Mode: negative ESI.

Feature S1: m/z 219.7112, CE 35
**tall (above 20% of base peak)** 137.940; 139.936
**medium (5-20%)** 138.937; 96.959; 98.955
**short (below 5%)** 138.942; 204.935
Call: Reads as inorganic or metal-containing ion. Confidence 0.65. Observed at 14.8 min.

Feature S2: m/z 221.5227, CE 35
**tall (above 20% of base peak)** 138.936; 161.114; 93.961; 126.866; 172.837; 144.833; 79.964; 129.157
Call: Reads as inorganic or metal-containing ion. Confidence 0.65. Observed at 14.8 min.

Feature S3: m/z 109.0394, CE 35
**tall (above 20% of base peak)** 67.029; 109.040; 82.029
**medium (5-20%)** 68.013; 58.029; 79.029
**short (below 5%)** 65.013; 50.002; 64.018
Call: Neutral losses: HCN to 82.029, C2H2O to 67.029. No confident formula. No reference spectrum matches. Observed at 17.5 min.

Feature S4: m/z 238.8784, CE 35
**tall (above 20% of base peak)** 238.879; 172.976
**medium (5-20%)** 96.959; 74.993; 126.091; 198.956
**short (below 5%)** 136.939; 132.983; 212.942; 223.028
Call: Reads as inorganic or metal-containing ion. Confidence 0.80. Observed at 16.0 min.

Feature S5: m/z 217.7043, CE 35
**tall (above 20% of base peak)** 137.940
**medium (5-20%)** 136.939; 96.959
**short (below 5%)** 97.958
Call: Reads as inorganic or metal-containing ion. Confidence 0.65. Observed at 14.6 min.

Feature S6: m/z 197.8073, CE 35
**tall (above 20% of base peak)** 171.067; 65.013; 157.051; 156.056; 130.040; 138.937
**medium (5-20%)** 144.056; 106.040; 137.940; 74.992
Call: No confident formula. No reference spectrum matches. Observed at 17.3 min.

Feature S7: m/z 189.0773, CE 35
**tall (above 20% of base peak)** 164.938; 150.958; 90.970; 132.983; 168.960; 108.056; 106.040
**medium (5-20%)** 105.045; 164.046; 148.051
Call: No confident formula. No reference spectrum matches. Observed at 18.3 min.

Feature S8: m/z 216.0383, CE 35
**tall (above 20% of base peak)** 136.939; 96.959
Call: Reads as inorganic or metal-containing ion. Confidence 0.80. The spectrum may be mixed. Observed at 14.7 min.

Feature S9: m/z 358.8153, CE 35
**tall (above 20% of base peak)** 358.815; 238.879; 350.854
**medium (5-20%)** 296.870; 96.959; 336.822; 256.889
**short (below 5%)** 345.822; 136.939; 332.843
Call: Reads as inorganic or metal-containing ion. Confidence 0.80. Observed at 14.5 min.

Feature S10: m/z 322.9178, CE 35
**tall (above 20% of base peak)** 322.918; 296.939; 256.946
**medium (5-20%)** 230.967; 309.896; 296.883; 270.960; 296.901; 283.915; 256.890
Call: Reads as inorganic or metal-containing ion. Confidence 0.80. Observed at 18.0 min.

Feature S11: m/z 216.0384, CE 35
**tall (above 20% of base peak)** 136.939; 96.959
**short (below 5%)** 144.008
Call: Reads as inorganic or metal-containing ion. Confidence 0.80. The spectrum may be mixed. Observed at 15.1 min.

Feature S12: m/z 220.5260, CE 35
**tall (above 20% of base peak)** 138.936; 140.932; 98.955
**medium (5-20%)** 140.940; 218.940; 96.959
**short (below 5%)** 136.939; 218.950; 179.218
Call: Reads as inorganic or metal-containing ion. Confidence 0.65. Observed at 14.6 min.

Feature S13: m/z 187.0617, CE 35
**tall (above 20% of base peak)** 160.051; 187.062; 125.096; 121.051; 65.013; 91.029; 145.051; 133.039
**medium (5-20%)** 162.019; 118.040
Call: Neutral losses: HCN to 160.051, C2H2O to 145.051. By mass alone: 145.051 C6H9O4-, 121.051 C4H9O4-. No confident formula. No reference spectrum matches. Observed at 14.9 min.

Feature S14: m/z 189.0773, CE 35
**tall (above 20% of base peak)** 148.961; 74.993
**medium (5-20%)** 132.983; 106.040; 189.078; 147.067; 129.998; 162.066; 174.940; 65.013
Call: Neutral losses: HCN to 162.066, C2H2O to 147.067. By mass alone: 147.067 C6H11O4-. No confident formula. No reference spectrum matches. Observed at 16.6 min.

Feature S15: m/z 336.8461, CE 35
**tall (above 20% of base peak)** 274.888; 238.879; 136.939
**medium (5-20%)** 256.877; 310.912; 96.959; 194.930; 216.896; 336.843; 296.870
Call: Reads as inorganic or metal-containing ion. Confidence 0.80. Observed at 15.5 min.

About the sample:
Acquired on: Q Exactive
Sample: setting: Puget Sound seawater, 8 m depth, summer; time: 6 hours; latitude and longitude as deposited: 48.15 N, 123.01 W; method: HILIC negative mode DDA; material: marine particulate matter on filter; treatment: 13C7,15N-labelled homarine; dose: 90 nM
Project: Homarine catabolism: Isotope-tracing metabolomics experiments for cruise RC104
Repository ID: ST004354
